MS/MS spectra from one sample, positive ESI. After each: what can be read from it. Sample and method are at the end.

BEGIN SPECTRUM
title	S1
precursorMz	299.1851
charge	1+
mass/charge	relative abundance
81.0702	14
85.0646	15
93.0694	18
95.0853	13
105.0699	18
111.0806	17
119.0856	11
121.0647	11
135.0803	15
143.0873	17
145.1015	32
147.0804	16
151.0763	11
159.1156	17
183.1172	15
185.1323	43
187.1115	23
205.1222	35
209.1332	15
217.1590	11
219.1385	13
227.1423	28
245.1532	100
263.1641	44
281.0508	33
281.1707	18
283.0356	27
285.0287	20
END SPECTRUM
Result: Ion C16H27O5+, likely [M+H]+ of C16H26O5; structure open. Confidence 0.74. It comes off at 411 s. CE 32.
Annotated peaks: 263.1641 C16H23O3+ (2 H2O lost); 245.1532 C16H21O2+ (3 H2O lost); 227.1423 C16H19O+ (H8O4 lost); 219.1385 C14H19O2+ (C2H8O3 lost); 217.1590 C15H21O+ (CH6O4 lost); 209.1332 C16H17+ (H10O5 lost); 205.1222 C13H17O2+ (C3H10O3 lost); 187.1115 C13H15O+; 185.1323 C14H17+; 183.1172 C14H15+; 151.0763 C9H11O2+; 147.0804 C10H11O+; 145.1015 C11H13+; 135.0803 C9H11O+; 121.0647 C8H9O+; 119.0856 C9H11+; 111.0806 C7H11O+; 105.0699 C8H9+; 95.0853 C7H11+; 93.0694 C7H9+; 85.0646 C5H9O+; 81.0702 C6H9+

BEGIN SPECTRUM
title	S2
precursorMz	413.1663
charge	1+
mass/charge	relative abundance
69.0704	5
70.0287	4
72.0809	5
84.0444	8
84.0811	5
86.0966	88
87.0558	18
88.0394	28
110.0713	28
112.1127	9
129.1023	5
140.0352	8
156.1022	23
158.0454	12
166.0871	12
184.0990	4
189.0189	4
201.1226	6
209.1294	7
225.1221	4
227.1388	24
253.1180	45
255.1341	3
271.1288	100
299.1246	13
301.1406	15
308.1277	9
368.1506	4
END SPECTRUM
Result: Best ion formula, uncertain: C17H25N4O8+. Confidence 0.58. It comes off at 412 s. CE 32.
Annotated peaks: 301.1406 C13H21N2O6+; 299.1246 C13H19N2O6+; 271.1288 C12H19N2O5+; 253.1180 C12H17N2O4+; 227.1388 C11H19N2O3+; 209.1294 C11H17N2O2+; 201.1226 C9H17N2O3+; 166.0871 C9H12NO2+; 158.0454 C6H8NO4+; 156.1022 C8H14NO2+; 140.0352 C6H6NO3+; 129.1023 C6H13N2O+; 112.1127 C7H14N+; 110.0713 C5H8N3+; 88.0394 C3H6NO2+; 87.0558 C3H7N2O+; 86.0966 C5H12N+; 84.0811 C5H10N+; 84.0444 C4H6NO+; 72.0809 C4H10N+; 69.0704 C5H9+

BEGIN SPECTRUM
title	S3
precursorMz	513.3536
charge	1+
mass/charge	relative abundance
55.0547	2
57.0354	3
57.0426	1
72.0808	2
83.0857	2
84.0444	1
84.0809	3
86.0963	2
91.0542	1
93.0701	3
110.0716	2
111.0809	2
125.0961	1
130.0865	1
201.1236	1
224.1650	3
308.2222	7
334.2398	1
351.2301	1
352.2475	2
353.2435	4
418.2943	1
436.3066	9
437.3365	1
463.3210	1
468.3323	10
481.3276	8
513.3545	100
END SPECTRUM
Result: Neutral losses: CH4O to 481.3276, CH3NO to 468.3323. Candidate ion formulas, none certain: C27H49N2O7+ (score 0.77, explains 87%). If C27H49N2O7+: fragment formulas: 481.3276 C26H45N2O6+, 468.3323 C26H46NO6+, 437.3365 C25H45N2O4+, 436.3066 C25H42NO5+, 418.2943 C25H40NO4+, 353.2435 C19H33N2O4+, 352.2475 C20H34NO4+, 308.2222 C18H30NO3+, 224.1650 C13H22NO2+, 201.1236 C9H17N2O3+, 130.0865 C6H12NO2+, 125.0961 C8H13O+, 111.0809 C7H11O+, 93.0701 C7H9+, 91.0542 C7H7+, 86.0963 C5H12N+, 84.0809 C5H10N+, 84.0444 C4H6NO+, 83.0857 C6H11+, 72.0808 C4H10N+, 55.0547 C4H7+. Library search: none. It comes off at 413 s. CE 32.

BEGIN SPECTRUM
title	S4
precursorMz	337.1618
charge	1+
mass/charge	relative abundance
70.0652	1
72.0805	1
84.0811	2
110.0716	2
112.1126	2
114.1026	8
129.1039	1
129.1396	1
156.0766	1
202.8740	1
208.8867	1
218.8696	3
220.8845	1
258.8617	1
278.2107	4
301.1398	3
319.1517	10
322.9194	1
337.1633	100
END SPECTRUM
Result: Neutral losses: H2O to 319.1517, 2 H2O to 301.1398. Fragments with one fitting formula: 156.0766 C6H10N3O2+, 114.1026 C5H12N3+, 112.1126 C7H14N+, 110.0716 C5H8N3+, 84.0811 C5H10N+, 72.0805 C4H10N+, 70.0652 C4H8N+. No confident formula. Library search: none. It comes off at 413 s. CE 32.

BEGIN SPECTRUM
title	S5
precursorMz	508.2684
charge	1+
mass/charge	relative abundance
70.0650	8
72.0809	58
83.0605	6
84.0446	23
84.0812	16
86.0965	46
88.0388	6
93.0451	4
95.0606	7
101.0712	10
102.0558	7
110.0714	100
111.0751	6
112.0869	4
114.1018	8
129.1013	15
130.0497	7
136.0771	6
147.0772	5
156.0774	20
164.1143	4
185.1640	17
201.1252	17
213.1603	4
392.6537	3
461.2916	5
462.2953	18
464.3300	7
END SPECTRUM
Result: Fragments with one fitting formula: 130.0497 C5H8NO3+, 110.0714 C5H8N3+, 101.0712 C4H9N2O+, 95.0606 C5H7N2+, 86.0965 C5H12N+, 84.0812 C5H10N+, 84.0446 C4H6NO+, 83.0605 C4H7N2+, 72.0809 C4H10N+, 70.0650 C4H8N+. No confident formula. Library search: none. The spectrum may be mixed. It comes off at 413 s. CE 32.

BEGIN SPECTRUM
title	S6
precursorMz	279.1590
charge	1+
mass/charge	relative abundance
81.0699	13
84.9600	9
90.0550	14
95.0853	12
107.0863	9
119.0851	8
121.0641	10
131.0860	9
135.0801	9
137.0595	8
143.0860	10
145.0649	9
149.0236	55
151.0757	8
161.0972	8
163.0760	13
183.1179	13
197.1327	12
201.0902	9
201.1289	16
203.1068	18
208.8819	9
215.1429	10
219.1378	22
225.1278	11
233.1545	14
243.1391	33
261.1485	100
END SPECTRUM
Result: Ion C16H23O4+, likely [M+H]+ of C16H22O4; structure open. Confidence 0.84. It comes off at 413 s. CE 32.
Annotated peaks: 261.1485 C16H21O3+ (H2O lost); 243.1391 C16H19O2+ (2 H2O lost); 233.1545 C15H21O2+ (CH2O2 lost); 225.1278 C16H17O+ (3 H2O lost); 219.1378 C14H19O2+ (C2H4O2 lost); 215.1429 C15H19O+ (CH2O2 + H2O lost); 203.1068 C13H15O2+ (C3H8O2 lost); 197.1327 C15H17+ (CH6O4 lost); 183.1179 C14H15+ (C2H8O4 lost); 163.0760 C10H11O2+; 151.0757 C9H11O2+; 149.0236 C8H5O3+; 145.0649 C10H9O+; 143.0860 C11H11+; 137.0595 C8H9O2+; 135.0801 C9H11O+; 131.0860 C10H11+; 121.0641 C8H9O+; 119.0851 C9H11+; 107.0863 C8H11+; 95.0853 C7H11+; 81.0699 C6H9+

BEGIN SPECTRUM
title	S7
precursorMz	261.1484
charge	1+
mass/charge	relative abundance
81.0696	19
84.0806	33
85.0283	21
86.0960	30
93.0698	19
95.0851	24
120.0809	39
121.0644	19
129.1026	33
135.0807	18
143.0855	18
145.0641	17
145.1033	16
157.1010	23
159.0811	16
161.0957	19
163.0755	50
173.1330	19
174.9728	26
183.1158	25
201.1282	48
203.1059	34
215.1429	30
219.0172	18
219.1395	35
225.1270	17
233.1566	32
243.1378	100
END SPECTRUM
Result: Neutral losses: H2O to 243.1378, 2 H2O to 225.1270, CH2O2 to 215.1429, C2H4O2 to 201.1282. Fragments with one fitting formula: 173.1330 C13H17+, 157.1010 C12H13+, 143.0855 C11H11+, 135.0807 C9H11O+, 129.1026 C6H13N2O+, 95.0851 C7H11+, 93.0698 C7H9+, 86.0960 C5H12N+, 85.0283 C4H5O2+, 84.0806 C5H10N+, 81.0696 C6H9+. No confident formula. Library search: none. It comes off at 413 s. CE 32.

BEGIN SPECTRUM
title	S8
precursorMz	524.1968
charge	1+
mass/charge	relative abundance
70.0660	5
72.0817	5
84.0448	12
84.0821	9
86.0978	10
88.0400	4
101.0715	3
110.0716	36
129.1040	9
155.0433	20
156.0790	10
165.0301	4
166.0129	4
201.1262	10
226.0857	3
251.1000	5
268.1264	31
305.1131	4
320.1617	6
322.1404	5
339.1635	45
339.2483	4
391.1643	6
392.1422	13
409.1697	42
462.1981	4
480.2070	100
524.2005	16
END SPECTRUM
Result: Ion C20H31N5NaO10+, likely [M+Na]+ of C20H31N5O10; structure open. This ion alone may not settle the call. Confidence 0.75. It comes off at 413 s. CE 32.
Annotated peaks: 524.2005 precursor; 480.2070 C19H31N5NaO8+ (CO2 lost); 462.1981 C19H29N5NaO7+ (CH2O3 lost); 409.1697 C16H26N4NaO7+; 339.1635 C13H24N4NaO5+; 251.1000 C10H16N2NaO4+; 156.0790 C9H11NNa+; 155.0433 C4H8N2NaO3+; 110.0716 C5H8N3+; 84.0448 C4H6NO+; 72.0817 C4H10N+; 70.0660 C4H8N+

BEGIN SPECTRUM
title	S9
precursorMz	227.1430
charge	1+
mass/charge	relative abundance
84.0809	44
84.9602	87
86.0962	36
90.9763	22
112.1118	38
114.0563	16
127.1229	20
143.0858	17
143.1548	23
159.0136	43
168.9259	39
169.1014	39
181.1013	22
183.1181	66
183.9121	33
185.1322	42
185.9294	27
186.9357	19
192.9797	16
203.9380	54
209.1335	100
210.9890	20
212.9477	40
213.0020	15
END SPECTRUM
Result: Neutral losses: H2O to 209.1335, C2H2O to 185.1322, C2H6O to 181.1013. Fragments with one fitting formula: 169.1014 C13H13+, 143.0858 C11H11+. No confident formula. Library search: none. It comes off at 413 s. CE 32.

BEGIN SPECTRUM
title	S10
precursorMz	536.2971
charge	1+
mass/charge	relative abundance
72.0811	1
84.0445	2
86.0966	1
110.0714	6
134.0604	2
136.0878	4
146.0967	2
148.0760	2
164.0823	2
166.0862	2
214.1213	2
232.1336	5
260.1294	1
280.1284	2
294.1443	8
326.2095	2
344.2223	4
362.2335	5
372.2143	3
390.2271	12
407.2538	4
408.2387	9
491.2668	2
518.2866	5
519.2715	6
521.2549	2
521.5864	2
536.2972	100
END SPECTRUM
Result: Neutral losses: NH3 to 519.2715, H2O to 518.2866, C5H7NO3 to 407.2538. Candidate ion formulas, none certain: C27H42N3O8+ (score 0.80, explains 89%); C28H38N7O4+ (score 0.16, explains 93%). If right, neutral C27H41N3O8, [M+H]+. If C27H42N3O8+: fragment formulas: 519.2715 C27H39N2O8+, 518.2866 C27H40N3O7+, 408.2387 C22H34NO6+, 407.2538 C22H35N2O5+, 390.2271 C22H32NO5+, 362.2335 C21H32NO4+, 344.2223 C21H30NO3+, 294.1443 C14H20N3O4+, 280.1284 C13H18N3O4+, 232.1336 C14H18NO2+, 166.0862 C9H12NO2+, 164.0823 C8H10N3O+, 148.0760 C9H10NO+, 146.0967 C10H12N+, 136.0878 C7H10N3+, 134.0604 C8H8NO+, 110.0714 C5H8N3+, 86.0966 C5H12N+, 84.0445 C4H6NO+, 72.0811 C4H10N+. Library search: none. It comes off at 414 s. CE 32.

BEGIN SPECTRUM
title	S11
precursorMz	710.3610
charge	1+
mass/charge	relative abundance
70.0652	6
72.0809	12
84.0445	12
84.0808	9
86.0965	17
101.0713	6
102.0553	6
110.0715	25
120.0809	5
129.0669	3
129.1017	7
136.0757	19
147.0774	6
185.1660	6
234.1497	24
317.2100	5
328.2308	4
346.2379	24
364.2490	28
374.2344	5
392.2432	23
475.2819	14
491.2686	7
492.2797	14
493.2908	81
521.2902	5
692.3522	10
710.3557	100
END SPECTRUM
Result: Neutral losses: H2O to 692.3522. Fragments with one fitting formula: 136.0757 C8H10NO+, 120.0809 C8H10N+, 110.0715 C5H8N3+, 102.0553 C4H8NO2+, 101.0713 C4H9N2O+, 86.0965 C5H12N+, 84.0808 C5H10N+, 84.0445 C4H6NO+, 72.0809 C4H10N+, 70.0652 C4H8N+. No confident formula. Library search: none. It comes off at 414 s. CE 32.

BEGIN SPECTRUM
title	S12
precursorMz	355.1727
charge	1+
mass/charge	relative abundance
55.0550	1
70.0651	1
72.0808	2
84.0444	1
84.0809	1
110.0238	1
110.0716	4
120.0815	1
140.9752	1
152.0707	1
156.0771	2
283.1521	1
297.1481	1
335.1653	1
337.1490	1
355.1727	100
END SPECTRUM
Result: Fragments with one fitting formula: 156.0771 C6H10N3O2+, 152.0707 C8H10NO2+, 120.0815 C8H10N+, 110.0716 C5H8N3+, 110.0238 C5H4NO2+, 84.0809 C5H10N+, 84.0444 C4H6NO+, 72.0808 C4H10N+, 70.0651 C4H8N+. Candidate ion formulas, none certain: C14H23N6O5+ (score 0.33, explains 73%). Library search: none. It comes off at 415 s. CE 32.

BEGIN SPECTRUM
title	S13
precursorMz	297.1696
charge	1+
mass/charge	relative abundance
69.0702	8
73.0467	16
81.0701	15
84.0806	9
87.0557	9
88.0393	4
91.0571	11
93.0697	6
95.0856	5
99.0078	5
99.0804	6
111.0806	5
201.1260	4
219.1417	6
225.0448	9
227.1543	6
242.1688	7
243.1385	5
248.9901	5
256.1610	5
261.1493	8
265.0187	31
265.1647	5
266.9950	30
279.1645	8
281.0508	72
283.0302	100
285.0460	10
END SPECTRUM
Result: Likely aluminium adduct ion: AlC15H28NOS+. Confidence 0.75. The spectrum may be mixed. It comes off at 415 s. CE 32.

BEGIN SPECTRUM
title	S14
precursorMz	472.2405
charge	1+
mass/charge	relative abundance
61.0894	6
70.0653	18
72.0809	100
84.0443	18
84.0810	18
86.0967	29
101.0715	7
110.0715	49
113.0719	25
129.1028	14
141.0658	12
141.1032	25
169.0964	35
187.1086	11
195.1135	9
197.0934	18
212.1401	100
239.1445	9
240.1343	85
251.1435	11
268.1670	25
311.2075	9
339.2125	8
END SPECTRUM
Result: Best ion formula, uncertain: C20H34N5O8+. The call may need more than this one scan. Confidence 0.83. It comes off at 415 s. CE 32.
Annotated peaks: 339.2125 C14H31N2O7+; 268.1670 C15H24O4+•; 240.1343 C11H18N3O3+; 212.1401 C10H18N3O2+; 195.1135 C10H15N2O2+; 187.1086 C8H15N2O3+; 169.0964 C8H13N2O2+; 141.1032 C7H13N2O+; 141.0658 C6H9N2O2+; 129.1028 C6H13N2O+; 113.0719 C5H9N2O+; 110.0715 C5H8N3+; 101.0715 C4H9N2O+; 86.0967 C5H12N+; 84.0810 C5H10N+; 84.0443 C4H6NO+; 72.0809 C4H10N+; 70.0653 C4H8N+

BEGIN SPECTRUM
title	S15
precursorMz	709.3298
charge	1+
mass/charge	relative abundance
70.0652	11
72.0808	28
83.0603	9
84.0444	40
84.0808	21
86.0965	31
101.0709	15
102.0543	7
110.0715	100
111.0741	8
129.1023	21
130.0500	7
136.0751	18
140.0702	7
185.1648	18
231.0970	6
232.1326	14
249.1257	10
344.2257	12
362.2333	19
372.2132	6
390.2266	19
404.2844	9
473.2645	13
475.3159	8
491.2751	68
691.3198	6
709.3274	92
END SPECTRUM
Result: Fragments with one fitting formula: 130.0500 C5H8NO3+, 129.1023 C6H13N2O+, 110.0715 C5H8N3+, 101.0709 C4H9N2O+, 86.0965 C5H12N+, 84.0808 C5H10N+, 84.0444 C4H6NO+, 83.0603 C4H7N2+, 72.0808 C4H10N+, 70.0652 C4H8N+. No confident formula. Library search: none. The spectrum may be mixed. It comes off at 415 s. CE 32.

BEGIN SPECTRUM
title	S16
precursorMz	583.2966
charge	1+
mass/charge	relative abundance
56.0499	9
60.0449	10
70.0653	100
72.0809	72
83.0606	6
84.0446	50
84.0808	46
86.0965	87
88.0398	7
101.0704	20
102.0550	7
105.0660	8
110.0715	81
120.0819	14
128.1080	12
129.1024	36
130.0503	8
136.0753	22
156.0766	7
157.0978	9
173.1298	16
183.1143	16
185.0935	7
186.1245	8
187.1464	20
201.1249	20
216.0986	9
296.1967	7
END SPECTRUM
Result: Fragments with one fitting formula: 157.0978 C7H13N2O2+, 156.0766 C6H10N3O2+, 130.0503 C5H8NO3+, 129.1024 C6H13N2O+, 110.0715 C5H8N3+, 105.0660 C3H9N2O2+, 102.0550 C4H8NO2+, 101.0704 C4H9N2O+, 88.0398 C3H6NO2+, 86.0965 C5H12N+, 84.0808 C5H10N+, 84.0446 C4H6NO+, 83.0606 C4H7N2+, 72.0809 C4H10N+, 70.0653 C4H8N+, 60.0449 C2H6NO+, 56.0499 C3H6N+. No confident formula. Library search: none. The spectrum may be mixed. It comes off at 415 s. CE 32.

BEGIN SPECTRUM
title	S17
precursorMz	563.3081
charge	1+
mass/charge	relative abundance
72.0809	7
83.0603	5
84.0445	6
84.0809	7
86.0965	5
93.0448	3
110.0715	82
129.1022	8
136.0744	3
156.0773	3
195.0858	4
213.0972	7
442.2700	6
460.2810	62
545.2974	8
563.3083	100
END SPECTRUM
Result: Neutral losses: H2O to 545.2974. Candidate ion formulas, none certain: C28H43N4O8+ (score 0.54, explains 100%). If right, neutral C28H42N4O8, [M+H]+. If C28H43N4O8+: assigned ions: 545.2974 C28H41N4O7+, 460.2810 C25H38N3O5+, 442.2700 C25H36N3O4+, 213.0972 C7H17O7+, 195.0858 C7H15O6+, 156.0773 C6H10N3O2+, 129.1022 C6H13N2O+, 110.0715 C5H8N3+, 86.0965 C5H12N+, 84.0809 C5H10N+, 84.0445 C4H6NO+, 83.0603 C4H7N2+, 72.0809 C4H10N+. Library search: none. It comes off at 416 s. CE 32.

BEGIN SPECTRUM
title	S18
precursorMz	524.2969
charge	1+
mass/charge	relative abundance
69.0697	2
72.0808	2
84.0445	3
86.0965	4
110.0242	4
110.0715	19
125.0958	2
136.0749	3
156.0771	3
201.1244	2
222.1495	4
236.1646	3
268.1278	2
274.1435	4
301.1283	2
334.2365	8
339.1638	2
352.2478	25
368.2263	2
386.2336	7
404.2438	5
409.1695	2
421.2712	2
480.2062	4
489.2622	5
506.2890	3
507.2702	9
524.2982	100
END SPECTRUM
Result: Best ion formula, uncertain: C26H42N3O8+. This ion alone may not settle the call. Confidence 0.60. It comes off at 416 s. CE 32.
Annotated peaks: 524.2982 precursor; 507.2702 C26H39N2O8+ (NH3 lost); 421.2712 C23H37N2O5+; 404.2438 C23H34NO5+; 386.2336 C23H32NO4+; 352.2478 C20H34NO4+; 301.1283 C14H21O7+; 274.1435 C16H20NO3+; 236.1646 C14H22NO2+; 222.1495 C13H20NO2+; 201.1244 C9H17N2O3+; 156.0771 C6H10N3O2+; 136.0749 C8H10NO+; 125.0958 C8H13O+; 110.0715 C5H8N3+; 110.0242 C5H4NO2+; 86.0965 C5H12N+; 84.0445 C4H6NO+; 72.0808 C4H10N+; 69.0697 C5H9+

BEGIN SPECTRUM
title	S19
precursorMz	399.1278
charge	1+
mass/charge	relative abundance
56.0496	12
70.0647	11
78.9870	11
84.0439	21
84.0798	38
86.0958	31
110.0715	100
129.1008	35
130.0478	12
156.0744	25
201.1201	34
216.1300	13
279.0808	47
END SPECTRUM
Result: Fragments with one fitting formula: 110.0715 C5H8N3+, 84.0439 C4H6NO+, 70.0647 C4H8N+, 56.0496 C3H6N+. No confident formula. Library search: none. It comes off at 417 s. CE 32.

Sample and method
Source: Homo sapiens
Instrument: Thermo Q Exactive HF-X Orbitrap
Birth outcome: Not-live birth
Clinical group: low semen quality
Material: seminal plasma
Sample: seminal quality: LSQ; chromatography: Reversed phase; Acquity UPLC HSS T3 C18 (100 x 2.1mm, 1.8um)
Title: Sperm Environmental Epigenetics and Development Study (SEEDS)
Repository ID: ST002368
